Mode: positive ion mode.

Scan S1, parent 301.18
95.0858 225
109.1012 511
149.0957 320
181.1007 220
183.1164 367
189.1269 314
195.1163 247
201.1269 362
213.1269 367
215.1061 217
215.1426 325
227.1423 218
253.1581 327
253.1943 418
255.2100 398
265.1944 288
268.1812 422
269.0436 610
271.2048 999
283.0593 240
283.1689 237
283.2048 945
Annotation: Likely metal adduct ion. It comes off at 43.1 min.

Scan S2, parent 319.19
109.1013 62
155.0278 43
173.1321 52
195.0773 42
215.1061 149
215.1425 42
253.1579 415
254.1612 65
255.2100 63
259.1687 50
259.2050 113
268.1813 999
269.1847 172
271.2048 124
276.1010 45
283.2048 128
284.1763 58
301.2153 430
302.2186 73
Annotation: Fragments with one fitting formula: 173.1321 C13H17+, 109.1013 C8H13+. No formula scored well. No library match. It comes off at 43.1 min.

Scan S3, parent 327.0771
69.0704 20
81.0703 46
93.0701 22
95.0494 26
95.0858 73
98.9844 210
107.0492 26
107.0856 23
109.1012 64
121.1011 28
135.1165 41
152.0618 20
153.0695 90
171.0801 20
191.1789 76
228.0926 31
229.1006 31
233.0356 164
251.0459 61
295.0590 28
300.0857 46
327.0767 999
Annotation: Fragments with one fitting formula: 109.1012 C8H13+, 107.0856 C8H11+, 107.0492 C7H7O+, 95.0858 C7H11+, 95.0494 C6H7O+, 93.0701 C7H9+. No formula scored well. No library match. It comes off at 43.1 min.

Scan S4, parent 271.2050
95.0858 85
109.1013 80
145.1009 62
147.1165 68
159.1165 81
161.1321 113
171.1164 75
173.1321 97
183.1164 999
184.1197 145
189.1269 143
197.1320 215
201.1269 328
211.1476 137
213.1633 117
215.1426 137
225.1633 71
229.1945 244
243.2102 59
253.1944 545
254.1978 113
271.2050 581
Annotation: Fragments with one fitting formula: 173.1321 C13H17+, 171.1164 C13H15+, 161.1321 C12H17+, 159.1165 C12H15+, 147.1165 C11H15+, 145.1009 C11H13+, 109.1013 C8H13+, 95.0858 C7H11+. No formula scored well. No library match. It comes off at 43.1 min.

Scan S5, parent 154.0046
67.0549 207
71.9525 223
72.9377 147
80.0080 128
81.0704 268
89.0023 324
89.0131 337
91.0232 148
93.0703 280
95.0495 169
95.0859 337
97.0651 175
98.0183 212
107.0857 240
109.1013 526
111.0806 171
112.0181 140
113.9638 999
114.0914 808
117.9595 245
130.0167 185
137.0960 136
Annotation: No formula scored well. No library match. It comes off at 43.2 min.

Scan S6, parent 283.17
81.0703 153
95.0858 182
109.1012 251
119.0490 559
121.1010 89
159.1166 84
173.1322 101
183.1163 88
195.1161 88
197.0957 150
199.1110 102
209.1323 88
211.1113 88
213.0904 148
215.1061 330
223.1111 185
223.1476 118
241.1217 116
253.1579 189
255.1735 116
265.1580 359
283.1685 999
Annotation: Fragments with one fitting formula: 173.1322 C13H17+, 159.1166 C12H15+, 109.1012 C8H13+, 95.0858 C7H11+. No formula scored well. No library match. It comes off at 43.1 min.

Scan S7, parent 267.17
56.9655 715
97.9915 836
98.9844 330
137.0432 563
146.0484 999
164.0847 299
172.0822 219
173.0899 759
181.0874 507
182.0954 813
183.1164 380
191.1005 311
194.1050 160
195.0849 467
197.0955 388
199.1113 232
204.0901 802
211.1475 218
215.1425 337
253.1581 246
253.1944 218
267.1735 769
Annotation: No formula scored well. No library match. It comes off at 43.0 min.

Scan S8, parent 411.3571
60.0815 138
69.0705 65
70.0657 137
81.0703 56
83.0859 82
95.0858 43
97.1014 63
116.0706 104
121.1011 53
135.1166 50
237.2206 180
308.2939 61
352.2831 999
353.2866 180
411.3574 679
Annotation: Fragments with one fitting formula: 135.1166 C10H15+, 116.0706 C5H10NO2+, 97.1014 C7H13+. No formula scored well. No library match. It comes off at 43.0 min.

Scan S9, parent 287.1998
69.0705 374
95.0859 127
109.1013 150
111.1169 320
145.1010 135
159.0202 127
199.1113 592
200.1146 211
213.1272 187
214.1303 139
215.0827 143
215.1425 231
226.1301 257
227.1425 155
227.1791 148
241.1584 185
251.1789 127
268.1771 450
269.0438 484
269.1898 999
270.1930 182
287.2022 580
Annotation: Fragments with one fitting formula: 145.1010 C11H13+, 111.1169 C8H15+, 109.1013 C8H13+, 95.0859 C7H11+. No formula scored well. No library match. It comes off at 43.0 min.

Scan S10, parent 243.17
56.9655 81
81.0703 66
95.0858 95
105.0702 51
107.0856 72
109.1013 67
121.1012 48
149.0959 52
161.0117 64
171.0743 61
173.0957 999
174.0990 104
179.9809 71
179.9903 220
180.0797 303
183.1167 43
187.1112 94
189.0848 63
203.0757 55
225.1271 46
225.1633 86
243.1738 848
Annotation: Fragments with one fitting formula: 149.0959 C10H13O+, 109.1013 C8H13+, 107.0856 C8H11+, 95.0858 C7H11+. No formula scored well. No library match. It comes off at 43.1 min.

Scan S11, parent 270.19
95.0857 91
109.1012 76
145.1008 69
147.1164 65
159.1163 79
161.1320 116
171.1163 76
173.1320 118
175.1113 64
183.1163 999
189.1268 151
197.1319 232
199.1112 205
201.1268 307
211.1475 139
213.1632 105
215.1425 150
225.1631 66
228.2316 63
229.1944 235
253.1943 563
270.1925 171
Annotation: Fragments with one fitting formula: 109.1012 C8H13+, 95.0857 C7H11+. No formula scored well. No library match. It comes off at 43.1 min.

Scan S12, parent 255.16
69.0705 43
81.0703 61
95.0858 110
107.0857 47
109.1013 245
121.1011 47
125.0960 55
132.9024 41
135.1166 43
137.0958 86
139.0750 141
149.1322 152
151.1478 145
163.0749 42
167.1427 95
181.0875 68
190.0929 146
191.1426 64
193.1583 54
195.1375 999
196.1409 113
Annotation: Fragments with one fitting formula: 167.1427 C11H19O+, 151.1478 C11H19+, 149.1322 C11H17+, 137.0958 C9H13O+, 125.0960 C8H13O+, 109.1013 C8H13+, 95.0858 C7H11+. No formula scored well. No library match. It comes off at 43.2 min.

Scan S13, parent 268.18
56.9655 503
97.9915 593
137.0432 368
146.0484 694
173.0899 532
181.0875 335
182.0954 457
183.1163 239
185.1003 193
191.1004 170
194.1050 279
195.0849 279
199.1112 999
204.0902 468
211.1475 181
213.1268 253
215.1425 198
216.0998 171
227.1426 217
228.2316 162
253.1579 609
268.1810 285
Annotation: No formula scored well. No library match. It comes off at 43.1 min.

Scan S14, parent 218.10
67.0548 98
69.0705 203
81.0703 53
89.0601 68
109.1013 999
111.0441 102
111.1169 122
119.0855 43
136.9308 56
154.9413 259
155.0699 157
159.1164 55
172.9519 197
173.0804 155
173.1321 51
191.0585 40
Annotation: Fragments with one fitting formula: 173.0804 C8H13O4+, 159.1164 C12H15+, 155.0699 C8H11O3+. No formula scored well. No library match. It comes off at 43.1 min.

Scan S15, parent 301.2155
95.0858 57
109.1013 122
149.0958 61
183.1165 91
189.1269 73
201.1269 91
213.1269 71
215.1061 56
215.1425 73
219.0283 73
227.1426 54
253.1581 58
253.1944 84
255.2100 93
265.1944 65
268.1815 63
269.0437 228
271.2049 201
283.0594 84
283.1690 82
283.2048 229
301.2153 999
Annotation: Fragments with one fitting formula: 149.0958 C10H13O+, 109.1013 C8H13+, 95.0858 C7H11+. No formula scored well. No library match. It comes off at 43.0 min.

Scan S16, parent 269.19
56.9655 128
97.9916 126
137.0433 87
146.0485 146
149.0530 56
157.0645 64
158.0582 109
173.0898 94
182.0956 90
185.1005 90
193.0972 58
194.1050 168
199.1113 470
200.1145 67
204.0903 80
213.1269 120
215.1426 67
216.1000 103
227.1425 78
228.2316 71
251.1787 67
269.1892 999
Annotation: No formula scored well. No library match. It comes off at 43.0 min.

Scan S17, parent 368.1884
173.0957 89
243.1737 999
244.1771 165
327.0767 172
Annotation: No formula scored well. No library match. It comes off at 43.1 min.

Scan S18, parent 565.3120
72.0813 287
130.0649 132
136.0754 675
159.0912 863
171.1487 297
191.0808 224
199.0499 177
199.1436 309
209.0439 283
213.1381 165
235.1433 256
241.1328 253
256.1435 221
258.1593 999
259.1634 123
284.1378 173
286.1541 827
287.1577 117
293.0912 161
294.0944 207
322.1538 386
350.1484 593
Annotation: Fragments with one fitting formula: 171.1487 C9H19N2O+, 159.0912 C10H11N2+, 136.0754 C8H10NO+, 130.0649 C9H8N+. No formula scored well. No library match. It comes off at 43.2 min.

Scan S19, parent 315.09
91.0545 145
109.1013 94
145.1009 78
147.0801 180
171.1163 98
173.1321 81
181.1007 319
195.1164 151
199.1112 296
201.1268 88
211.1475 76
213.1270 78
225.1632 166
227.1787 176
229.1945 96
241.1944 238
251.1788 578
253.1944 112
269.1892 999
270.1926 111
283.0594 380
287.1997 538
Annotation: Fragments with one fitting formula: 173.1321 C13H17+, 171.1163 C13H15+, 145.1009 C11H13+, 109.1013 C8H13+, 91.0545 C7H7+. No formula scored well. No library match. It comes off at 43.1 min.

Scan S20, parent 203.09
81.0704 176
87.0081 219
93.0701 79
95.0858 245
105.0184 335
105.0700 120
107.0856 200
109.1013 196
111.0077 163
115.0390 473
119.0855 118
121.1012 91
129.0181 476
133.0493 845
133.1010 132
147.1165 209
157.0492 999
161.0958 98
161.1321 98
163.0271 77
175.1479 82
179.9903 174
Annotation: Fragments with one fitting formula: 157.0492 C7H9O4+, 133.1010 C10H13+, 133.0493 C5H9O4+, 129.0181 C5H5O4+, 119.0855 C9H11+, 115.0390 C5H7O3+, 105.0700 C8H9+, 105.0184 C3H5O4+, 95.0858 C7H11+, 93.0701 C7H9+. No formula scored well. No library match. It comes off at 43.1 min.

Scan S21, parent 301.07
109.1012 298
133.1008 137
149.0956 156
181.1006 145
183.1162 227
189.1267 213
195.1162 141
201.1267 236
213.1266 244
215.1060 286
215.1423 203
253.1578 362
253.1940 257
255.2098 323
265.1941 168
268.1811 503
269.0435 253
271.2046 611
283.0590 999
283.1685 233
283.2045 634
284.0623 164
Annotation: No formula scored well. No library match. It comes off at 43.2 min.

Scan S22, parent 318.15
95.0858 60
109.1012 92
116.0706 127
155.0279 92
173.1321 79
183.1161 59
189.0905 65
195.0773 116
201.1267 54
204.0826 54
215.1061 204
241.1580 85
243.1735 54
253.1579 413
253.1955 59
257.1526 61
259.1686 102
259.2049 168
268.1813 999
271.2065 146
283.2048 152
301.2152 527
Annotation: Likely calcium adduct ion: CaC15H27O3Na+. It comes off at 43.1 min.

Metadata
Species: Aspergillus wentii
Instrument: Q Exactive
Project: FAC-MS A terreus
